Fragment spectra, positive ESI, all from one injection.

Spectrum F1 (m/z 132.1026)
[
79.0001;6%,
86.0962;100% (C5H12N+ (CH2O2 lost)),
87.0997;5%,
90.0007;5%,
98.0036;7%,
98.9976;5%,
100.0135;4%,
111.0158;10%,
114.9792;5%,
115.9658;16%,
123.9637;3%,
124.9601;3%,
132.1037;22% (precursor)
]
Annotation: C6H14NO2+; most likely C6H13NO2 as [M+H]+. No structure assigned. Class: Carboxylic acids and derivatives. A better scan would help confirm this. (p = 0.93). tR 8.0 min.
Structure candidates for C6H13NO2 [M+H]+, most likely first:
Leucine, CC(C)CC(N)C(=O)O 0.47
Isoleucine, CCC(C)C(N)C(=O)O 0.06
not listed 0.47

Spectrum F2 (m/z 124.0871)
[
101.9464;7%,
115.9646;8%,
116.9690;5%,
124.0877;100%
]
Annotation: Reads as inorganic or metal-containing ion. (p = 0.80). tR 8.0 min.

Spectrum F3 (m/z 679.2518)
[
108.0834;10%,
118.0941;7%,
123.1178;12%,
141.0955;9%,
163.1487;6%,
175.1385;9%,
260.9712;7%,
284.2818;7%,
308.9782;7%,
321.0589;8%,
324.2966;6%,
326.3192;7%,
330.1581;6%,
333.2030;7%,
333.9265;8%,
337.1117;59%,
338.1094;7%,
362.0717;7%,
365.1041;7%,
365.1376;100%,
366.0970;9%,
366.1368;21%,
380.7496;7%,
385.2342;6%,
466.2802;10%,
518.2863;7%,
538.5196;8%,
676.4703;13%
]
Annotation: Fragments with one fitting formula: 163.1487 C12H19+, 123.1178 C9H15+. tR 7.9 min.

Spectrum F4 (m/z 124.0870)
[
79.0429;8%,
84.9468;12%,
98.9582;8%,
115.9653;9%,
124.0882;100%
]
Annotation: Tentative composition C6H10N3+. A better scan would help confirm this. tR 8.1 min.

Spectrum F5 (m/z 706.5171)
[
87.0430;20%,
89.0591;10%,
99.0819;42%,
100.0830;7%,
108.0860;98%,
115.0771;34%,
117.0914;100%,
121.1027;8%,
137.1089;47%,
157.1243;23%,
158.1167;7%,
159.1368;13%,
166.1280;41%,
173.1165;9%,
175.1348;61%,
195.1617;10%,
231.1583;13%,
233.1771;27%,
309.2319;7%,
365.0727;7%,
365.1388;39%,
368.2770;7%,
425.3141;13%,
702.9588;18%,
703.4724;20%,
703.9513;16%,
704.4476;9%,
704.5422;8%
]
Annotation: Fragments with one fitting formula: 137.1089 C8H13N2+, 121.1027 C9H13+, 99.0819 C6H11O+, 89.0591 C4H9O2+. tR 8.0 min.

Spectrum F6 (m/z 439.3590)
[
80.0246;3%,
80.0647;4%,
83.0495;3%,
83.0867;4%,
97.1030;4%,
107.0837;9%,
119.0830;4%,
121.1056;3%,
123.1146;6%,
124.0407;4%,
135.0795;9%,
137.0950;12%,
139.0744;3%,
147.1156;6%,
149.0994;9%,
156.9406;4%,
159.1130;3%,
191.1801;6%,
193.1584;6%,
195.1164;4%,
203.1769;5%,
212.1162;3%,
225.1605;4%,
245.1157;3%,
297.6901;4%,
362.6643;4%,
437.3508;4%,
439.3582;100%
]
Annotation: Tentative composition C30H47O2+. tR 8.0 min.

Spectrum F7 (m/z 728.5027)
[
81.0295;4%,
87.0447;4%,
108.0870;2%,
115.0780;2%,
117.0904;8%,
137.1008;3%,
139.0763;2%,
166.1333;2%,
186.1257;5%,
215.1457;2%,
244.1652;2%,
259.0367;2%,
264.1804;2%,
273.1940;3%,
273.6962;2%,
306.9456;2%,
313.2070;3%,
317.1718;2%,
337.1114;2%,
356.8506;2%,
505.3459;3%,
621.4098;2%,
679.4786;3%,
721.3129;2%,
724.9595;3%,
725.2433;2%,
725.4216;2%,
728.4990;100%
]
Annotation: Fragments with one fitting formula: 87.0447 C4H7O2+. tR 8.0 min.

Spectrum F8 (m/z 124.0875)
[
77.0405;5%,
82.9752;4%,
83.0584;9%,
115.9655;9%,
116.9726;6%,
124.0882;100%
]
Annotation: Tentative composition C6H10N3+. A better scan would help confirm this. tR 8.1 min.

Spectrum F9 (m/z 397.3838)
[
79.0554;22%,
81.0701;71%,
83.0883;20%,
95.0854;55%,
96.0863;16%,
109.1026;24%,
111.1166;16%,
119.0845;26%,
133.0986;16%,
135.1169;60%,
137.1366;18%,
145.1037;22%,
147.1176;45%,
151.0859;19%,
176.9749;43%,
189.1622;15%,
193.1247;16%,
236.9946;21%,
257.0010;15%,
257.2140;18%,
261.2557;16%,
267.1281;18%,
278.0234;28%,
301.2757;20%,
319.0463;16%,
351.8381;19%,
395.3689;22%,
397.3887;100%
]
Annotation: Fragments with one fitting formula: 147.1176 C11H15+, 135.1169 C10H15+, 111.1166 C8H15+, 109.1026 C8H13+, 95.0854 C7H11+, 81.0701 C6H9+, 79.0554 C6H7+. Formula candidates: C29H49+ 0.50. tR 8.0 min.

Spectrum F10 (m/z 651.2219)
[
107.0834;6%,
113.0948;8%,
115.0817;10%,
123.1131;8%,
124.1198;10%,
139.0453;8%,
140.9795;7% (C3H2NaO5+),
150.1049;7%,
155.0884;8%,
185.1334;8% (C14H17+),
196.1402;8%,
252.2691;15%,
264.2709;32%,
264.8915;6%,
273.1929;9%,
275.7968;6%,
277.2092;7%,
285.0508;10%,
293.0826;7% (C18H13O4+),
307.2150;7%,
337.1043;100%,
338.1122;26%,
347.2270;6%,
547.3466;9%,
563.3790;9%,
632.5148;6%,
632.6268;13%,
647.4367;8%
]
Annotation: The ion is C36H36NaO10+. A better scan would help confirm this. (p = 0.94). tR 8.0 min.

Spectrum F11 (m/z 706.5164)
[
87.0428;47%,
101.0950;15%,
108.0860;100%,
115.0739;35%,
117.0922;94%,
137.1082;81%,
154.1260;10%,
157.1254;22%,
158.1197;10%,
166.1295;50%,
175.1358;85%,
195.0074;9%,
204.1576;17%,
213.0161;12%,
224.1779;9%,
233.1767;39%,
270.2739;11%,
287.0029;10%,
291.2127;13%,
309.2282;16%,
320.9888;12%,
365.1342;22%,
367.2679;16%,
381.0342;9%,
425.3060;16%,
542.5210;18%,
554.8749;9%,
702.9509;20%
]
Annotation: Fragments with one fitting formula: 137.1082 C8H13N2+, 117.0922 C6H13O2+. tR 8.1 min.

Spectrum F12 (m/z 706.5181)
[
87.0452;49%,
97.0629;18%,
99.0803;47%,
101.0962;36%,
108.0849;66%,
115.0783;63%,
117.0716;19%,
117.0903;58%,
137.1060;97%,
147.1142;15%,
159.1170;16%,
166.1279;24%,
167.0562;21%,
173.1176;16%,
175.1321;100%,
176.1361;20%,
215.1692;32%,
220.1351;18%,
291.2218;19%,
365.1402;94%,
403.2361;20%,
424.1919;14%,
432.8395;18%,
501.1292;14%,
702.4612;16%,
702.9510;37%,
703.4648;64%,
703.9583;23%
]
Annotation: Fragments with one fitting formula: 159.1170 C12H15+, 87.0452 C4H7O2+. tR 8.0 min.

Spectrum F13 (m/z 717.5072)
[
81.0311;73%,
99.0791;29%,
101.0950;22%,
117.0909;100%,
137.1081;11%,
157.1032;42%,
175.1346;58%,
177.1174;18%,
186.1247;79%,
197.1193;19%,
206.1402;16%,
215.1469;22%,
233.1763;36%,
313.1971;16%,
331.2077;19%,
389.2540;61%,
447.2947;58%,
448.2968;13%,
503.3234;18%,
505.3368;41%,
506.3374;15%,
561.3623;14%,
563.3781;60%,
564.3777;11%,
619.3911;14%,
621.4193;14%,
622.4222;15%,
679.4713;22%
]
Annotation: Fragments with one fitting formula: 137.1081 C8H13N2+. tR 8.1 min.

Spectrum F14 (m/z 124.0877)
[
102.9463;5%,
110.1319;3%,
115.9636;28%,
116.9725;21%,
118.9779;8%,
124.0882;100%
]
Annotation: Tentative composition C6H10N3+. A better scan would help confirm this. tR 8.0 min.

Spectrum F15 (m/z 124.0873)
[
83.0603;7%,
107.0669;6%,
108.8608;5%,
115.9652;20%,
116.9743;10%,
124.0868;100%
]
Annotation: The ion is C6H10N3+. A better scan would help confirm this. tR 7.9 min.

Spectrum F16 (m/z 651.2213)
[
79.0656;3%,
87.0409;2%,
108.0839;4%,
117.0939;4%,
137.1087;5%,
146.1099;6%,
161.0861;3%,
179.0707;3%,
203.1190;2%,
211.1163;2%,
239.0985;2%,
252.2703;3%,
264.2716;13%,
265.1415;2%,
265.2812;3%,
266.2811;4%,
301.7060;2%,
331.6972;3%,
337.0664;5%,
337.1054;100% (C18H18NaO5+),
338.1093;16%,
443.2815;2%,
463.3568;2%,
632.6321;8%,
633.6345;3%,
648.4251;5%,
649.4354;5%,
649.4928;4%
]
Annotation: Tentative composition C36H36NaO10+. (p = 0.60). tR 8.0 min.

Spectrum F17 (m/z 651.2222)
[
81.0685;7%,
97.1003;2%,
99.0811;5% (C6H11O+),
108.0869;10%,
115.9636;2%,
127.1497;2%,
133.0816;2%,
135.0868;3%,
157.1024;5% (C12H13+),
163.0428;2%,
264.2682;8%,
265.2698;9%,
267.2232;2%,
282.2794;3%,
301.1788;2%,
337.0407;2%,
337.1079;100%,
337.1617;2%,
338.1102;16%,
371.2552;2%,
505.3318;3%,
632.6368;5%,
633.6400;3%,
648.4225;5%,
648.9395;3%,
649.4001;4%,
649.4544;5%,
649.6544;3%
]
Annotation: The ion is C36H36NaO10+. A better scan would help confirm this. (p = 0.96). tR 8.0 min.

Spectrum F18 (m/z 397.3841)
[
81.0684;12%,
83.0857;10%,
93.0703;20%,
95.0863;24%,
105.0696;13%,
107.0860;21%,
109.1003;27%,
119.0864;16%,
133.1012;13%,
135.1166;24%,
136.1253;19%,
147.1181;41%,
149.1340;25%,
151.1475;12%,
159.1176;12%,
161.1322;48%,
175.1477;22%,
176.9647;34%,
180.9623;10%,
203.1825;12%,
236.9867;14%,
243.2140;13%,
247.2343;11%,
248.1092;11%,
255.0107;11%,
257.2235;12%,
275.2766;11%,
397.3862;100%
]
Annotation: Tentative composition C29H49+. tR 8.0 min.

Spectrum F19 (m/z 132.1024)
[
86.0967;100% (C5H12N+ (CH2O2 lost)),
90.9948;10%,
97.0104;10%,
98.0036;15%,
100.0114;3%,
107.0077;10%,
111.0167;9%,
115.9643;9%,
116.9741;6%,
132.1010;40% (precursor)
]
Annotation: Tentatively Leucine, CC(C)CC(N)C(=O)O or a related isomer (C6H13NO2, [M+H]+). Class: Carboxylic acids and derivatives. (p = 0.51). tR 8.0 min.
Structure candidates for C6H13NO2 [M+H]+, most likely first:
Leucine, CC(C)CC(N)C(=O)O 0.51
Isoleucine, CCC(C)C(N)C(=O)O 0.07
not listed 0.42

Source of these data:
Species: Homo sapiens
MS platform: maXis
Material: stool
Clinical group: born by C-section
Extract: 90% EtOH
Treatment: antibiotic use within <1 week
Data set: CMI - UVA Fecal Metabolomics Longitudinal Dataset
